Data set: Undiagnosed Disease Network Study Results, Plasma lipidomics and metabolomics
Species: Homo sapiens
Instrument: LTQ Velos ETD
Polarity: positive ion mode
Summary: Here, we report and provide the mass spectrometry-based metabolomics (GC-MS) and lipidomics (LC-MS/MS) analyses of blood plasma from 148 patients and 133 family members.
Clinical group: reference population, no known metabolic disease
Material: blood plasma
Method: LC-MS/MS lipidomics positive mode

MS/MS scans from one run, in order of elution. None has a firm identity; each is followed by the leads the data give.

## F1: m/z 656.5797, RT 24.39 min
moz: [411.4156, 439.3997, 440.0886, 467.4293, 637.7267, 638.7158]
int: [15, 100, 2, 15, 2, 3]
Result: The ion is C39H78NO6+. Class: Glycerolipids. A better scan would help confirm this. Estimated probability 0.91.

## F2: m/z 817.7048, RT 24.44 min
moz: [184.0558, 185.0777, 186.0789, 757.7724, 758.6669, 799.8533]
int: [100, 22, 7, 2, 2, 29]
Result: Tentative composition C47H96N2O6P+. What was isolated is the M+2 isotope of that ion.

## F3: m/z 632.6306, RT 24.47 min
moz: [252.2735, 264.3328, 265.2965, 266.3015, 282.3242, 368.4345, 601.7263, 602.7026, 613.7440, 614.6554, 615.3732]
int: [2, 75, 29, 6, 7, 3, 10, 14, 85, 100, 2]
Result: Reads as inorganic or metal-containing ion. A better scan would help confirm this. Estimated probability 0.78.
